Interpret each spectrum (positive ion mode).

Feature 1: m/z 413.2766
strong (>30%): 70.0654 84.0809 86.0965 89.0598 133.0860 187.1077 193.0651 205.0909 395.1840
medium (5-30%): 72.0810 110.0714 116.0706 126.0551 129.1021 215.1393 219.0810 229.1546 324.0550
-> Ion C20H37N4O5+, likely [M+H]+ of C20H36N4O5; structure open. A better scan would help confirm this. (p = 0.75). RT 141 s.
Fragment ions: 70.0654 C4H8N+ | 72.0810 C4H10N+ | 84.0809 C5H10N+ | 86.0965 C5H12N+ | 110.0714 C5H8N3+ | 116.0706 C5H10NO2+ | 126.0551 C6H8NO2+ | 129.1021 C6H13N2O+ | 187.1077 C8H15N2O3+ | 193.0651 C14H9O+ | 215.1393 C10H19N2O3+ | 219.0810 C16H11O+ | 229.1546 C11H21N2O3+
Chance of each structure for C20H36N4O5 [M+H]+: CC(C)C(N)C(=O)NC(C(=O)NC(C(=O)N1CCCC1C(=O)O)C(C)C)C(C)C (in silico) 0.14 | none of these 0.86

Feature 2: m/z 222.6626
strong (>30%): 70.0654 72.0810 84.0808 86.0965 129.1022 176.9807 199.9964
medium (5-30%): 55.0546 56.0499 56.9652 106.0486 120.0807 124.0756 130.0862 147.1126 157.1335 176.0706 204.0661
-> Not annotated. RT 148 s.

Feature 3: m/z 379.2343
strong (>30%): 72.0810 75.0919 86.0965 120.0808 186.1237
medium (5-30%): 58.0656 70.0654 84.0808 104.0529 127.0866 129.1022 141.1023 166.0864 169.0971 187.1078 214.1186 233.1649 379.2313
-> Ranked ion formulas (unconfirmed): C19H31N4O4+ (score 0.12, explains 97%). By mass alone: 169.0971 C8H13N2O2+, 141.1023 C7H13N2O+, 129.1022 C6H13N2O+, 127.0866 C6H11N2O+, 120.0808 C8H10N+, 86.0965 C5H12N+, 84.0808 C5H10N+, 75.0919 C3H11N2+, 72.0810 C4H10N+, 70.0654 C4H8N+, 58.0656 C3H8N+. Commonly read as 120.0808 (phenylalanine immonium), 86.0965 (leucine or isoleucine immonium), 84.0808 (lysine or pipecolate immonium), though other structures fit. RT 152 s.

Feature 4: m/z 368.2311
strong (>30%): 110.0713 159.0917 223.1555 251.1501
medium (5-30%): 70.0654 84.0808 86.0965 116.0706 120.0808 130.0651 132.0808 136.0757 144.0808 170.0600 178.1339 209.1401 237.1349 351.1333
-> Best ion formula, uncertain: C17H30N5O4+. A better scan would help confirm this. (p = 0.54). RT 159 s.
Fragment ions: 70.0654 C4H8N+ | 84.0808 C5H10N+ | 86.0965 C5H12N+ | 110.0713 C5H8N3+ | 116.0706 C5H10NO2+ | 120.0808 C8H10N+ | 130.0651 C9H8N+ | 132.0808 C9H10N+ | 136.0757 C8H10NO+ | 144.0808 C10H10N+ | 159.0917 C10H11N2+ | 170.0600 C11H8NO+ | 178.1339 C10H16N3+ | 209.1401 C10H17N4O+ | 223.1555 C11H19N4O+ | 237.1349 C11H17N4O2+ | 251.1501 C12H19N4O2+

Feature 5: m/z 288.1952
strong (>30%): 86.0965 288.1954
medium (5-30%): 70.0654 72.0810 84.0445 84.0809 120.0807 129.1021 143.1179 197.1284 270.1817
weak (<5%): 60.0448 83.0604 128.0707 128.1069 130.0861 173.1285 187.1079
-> Best ion formula, uncertain: C18H26NO2+. (p = 0.80). RT 161 s.
Fragment ions: 60.0448 C2H6NO+ | 70.0654 C4H8N+ | 72.0810 C4H10N+ | 84.0445 C4H6NO+ | 84.0809 C5H10N+ | 86.0965 C5H12N+ | 120.0807 C8H10N+ | 128.0707 C6H10NO2+ | 128.1069 C7H14NO+ | 130.0861 C6H12NO2+ | 288.1954 C18H26NO2+ (precursor)

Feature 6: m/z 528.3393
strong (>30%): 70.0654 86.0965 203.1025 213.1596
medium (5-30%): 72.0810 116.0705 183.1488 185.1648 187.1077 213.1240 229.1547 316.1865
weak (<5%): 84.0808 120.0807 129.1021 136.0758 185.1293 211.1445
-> Best ion formula, uncertain: C25H46N5O7+. (p = 0.77). RT 174 s.
Fragment ions: 70.0654 C4H8N+ | 72.0810 C4H10N+ | 84.0808 C5H10N+ | 86.0965 C5H12N+ | 116.0705 C5H10NO2+ | 120.0807 C8H10N+ | 183.1488 C10H19N2O+ | 185.1648 C10H21N2O+ | 187.1077 C8H15N2O3+ | 203.1025 C8H15N2O4+ | 211.1445 C11H19N2O2+ | 213.1240 C10H17N2O3+ | 213.1596 C11H21N2O2+ | 229.1547 C11H21N2O3+ | 316.1865 C14H26N3O5+
Chance of each structure for C25H45N5O7 [M+H]+: CC(C)CC(NC(=O)C(N)C(C)C)C(=O)NC(CC(C)C)C(=O)N1CCCC1C(=O)NC(CO)C(=O)O 0.11 | none of these 0.89

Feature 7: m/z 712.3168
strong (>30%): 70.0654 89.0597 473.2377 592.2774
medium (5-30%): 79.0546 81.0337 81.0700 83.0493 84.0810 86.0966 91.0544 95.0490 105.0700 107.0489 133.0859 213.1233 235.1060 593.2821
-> Ion C30H51N5NaO11S+, likely [M+Na]+ of C30H51N5O11S; structure open. Another ion of the same compound would help confirm this. (p = 0.74). RT 175 s.
Fragment ions: 70.0654 C4H8N+ | 79.0546 C6H7+ | 81.0337 C5H5O+ | 81.0700 C6H9+ | 83.0493 C5H7O+ | 84.0810 C5H10N+ | 86.0966 C5H12N+ | 89.0597 C4H9O2+ | 91.0544 C7H7+ | 95.0490 C6H7O+ | 105.0700 C8H9+ | 107.0489 C7H7O+ | 213.1233 C10H17N2O3+ | 235.1060 C10H16N2NaO3+

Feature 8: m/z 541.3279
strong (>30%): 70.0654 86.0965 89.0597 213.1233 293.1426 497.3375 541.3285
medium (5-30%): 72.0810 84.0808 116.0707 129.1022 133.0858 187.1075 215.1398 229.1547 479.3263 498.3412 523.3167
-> Precursor loses H2O to 523.3167, CO2 to 497.3375. By mass alone: 129.1022 C6H13N2O+, 116.0707 C5H10NO2+, 89.0597 C4H9O2+, 86.0965 C5H12N+, 84.0808 C5H10N+, 72.0810 C4H10N+, 70.0654 C4H8N+. Commonly read as 89.0597 (polyethylene glycol unit), 86.0965 (leucine or isoleucine immonium), 84.0808 (lysine or pipecolate immonium), though other structures fit. RT 176 s.

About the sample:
Organism or sample type: Homo sapiens
Acquired on: Q Exactive
Study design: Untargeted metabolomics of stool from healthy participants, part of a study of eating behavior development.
Extract: ethanol-water (9:1)
Material: stool
Clinical group: healthy
Method: C18 RP-UHPLC, Q Exactive, positive mode
Data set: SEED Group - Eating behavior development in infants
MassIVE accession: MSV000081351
